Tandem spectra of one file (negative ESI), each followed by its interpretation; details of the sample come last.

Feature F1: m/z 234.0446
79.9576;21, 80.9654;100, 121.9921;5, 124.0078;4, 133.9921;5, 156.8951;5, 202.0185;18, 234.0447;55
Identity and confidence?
[M-H]- of C8H13NO5S; best candidate, uncertain: O=S(=O)(O)CCNCc1ccc(CO)o1. Confidence 0.56. It comes off at 170 s. CE 40.
Structure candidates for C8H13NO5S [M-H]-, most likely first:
- O=S(=O)(O)CCNCc1ccc(CO)o1, p=56%
- other, p=44%
Peak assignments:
- 80.9654 HO3S-
- 121.9921 C2H4NO3S-
- 124.0078 C2H6NO3S-
- 133.9921 C3H4NO3S-
- 202.0185 C7H8NO4S-
- 234.0447 C8H12NO5S- precursor

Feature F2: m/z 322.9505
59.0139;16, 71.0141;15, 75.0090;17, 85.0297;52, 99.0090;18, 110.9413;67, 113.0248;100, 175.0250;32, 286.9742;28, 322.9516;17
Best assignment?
[M-H]- of C8H11Cl3O7; a weak lead is Urochloralic acid, O=C(O)C1OC(OCC(Cl)(Cl)Cl)C(O)C(O)C1O or something close to it. Likely class: Organooxygen compounds. Confidence 0.51. It comes off at 181 s. CE 40.
Structure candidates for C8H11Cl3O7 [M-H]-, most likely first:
- Urochloralic acid, O=C(O)C1OC(OCC(Cl)(Cl)Cl)C(O)C(O)C1O, p=33%
- O=C(O)C1OC(OC(Cl)(Cl)CCl)C(O)C(O)C1O, p=12%
- O=C(O)C1OC(OC(Cl)C(Cl)Cl)C(O)C(O)C1O (in silico), p=5%
- other, p=50%
Peak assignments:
- 59.0139 C2H3O2-
- 71.0141 C3H3O2-
- 75.0090 C2H3O3-
- 85.0297 C4H5O2-
- 99.0090 C4H3O3-
- 110.9413 C2HCl2O-
- 113.0248 C5H5O3-
- 175.0250 C6H7O6-
- 286.9742 C8H9Cl2O7-
- 322.9516 C8H10Cl3O7- precursor

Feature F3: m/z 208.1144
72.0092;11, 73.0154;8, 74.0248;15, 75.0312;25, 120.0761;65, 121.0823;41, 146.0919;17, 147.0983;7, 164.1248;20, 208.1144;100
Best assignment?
Precursor loses CO2 to 164.1248. It comes off at 183 s. CE 40.

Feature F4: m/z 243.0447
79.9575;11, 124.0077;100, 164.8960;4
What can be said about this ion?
Best ion formula, uncertain: C9H11N2O4S-. Confidence 0.62. It comes off at 213 s. CE 40.
Peak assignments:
- 124.0077 C2H6NO3S-

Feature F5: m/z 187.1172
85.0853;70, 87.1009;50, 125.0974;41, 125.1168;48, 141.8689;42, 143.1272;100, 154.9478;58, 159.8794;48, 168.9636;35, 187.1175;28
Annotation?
Precursor loses CO2 to 143.1272. It comes off at 230 s. CE 40.

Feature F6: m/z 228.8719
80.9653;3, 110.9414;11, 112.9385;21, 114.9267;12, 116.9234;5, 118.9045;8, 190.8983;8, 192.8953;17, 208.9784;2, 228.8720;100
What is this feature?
Reads as inorganic or metal-containing ion. Confidence 0.80. It comes off at 243 s. CE 40.

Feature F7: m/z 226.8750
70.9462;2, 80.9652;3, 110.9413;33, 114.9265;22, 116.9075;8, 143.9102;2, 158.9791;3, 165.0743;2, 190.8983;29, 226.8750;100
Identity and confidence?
Reads as inorganic or metal-containing ion. Confidence 0.80. It comes off at 243 s. CE 40.

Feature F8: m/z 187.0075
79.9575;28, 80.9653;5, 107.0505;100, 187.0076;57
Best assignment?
Likely p-Cresol sulfate, Cc1ccc(OS(=O)(=O)O)cc1 (C7H8O4S, [M-H]-). Likely class: Organic sulfuric acids and derivatives. Confidence 0.74. It comes off at 251 s. CE 40.
Structure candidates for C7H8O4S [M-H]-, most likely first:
- p-Cresol sulfate, Cc1ccc(OS(=O)(=O)O)cc1, p=74%
- o-cresol sulfate, Cc1ccccc1OS(=O)(=O)O, p=5%
- other, p=21%
Peak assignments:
- 80.9653 HO3S-
- 107.0505 C7H7O-
- 187.0076 C7H7O4S- precursor

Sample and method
Species: Homo sapiens
Mass spectrometer: Thermo Q Exactive HF-X Orbitrap
Sample: material: monocytes (cultured cells); treatment: untreated control; method: reversed phase C18, negative mode; chromatography: Reversed phase; ACQUITY UPLC BEH C18 (100 x 2.1mm,1.7um); sample source: Cultured cells
Dataset: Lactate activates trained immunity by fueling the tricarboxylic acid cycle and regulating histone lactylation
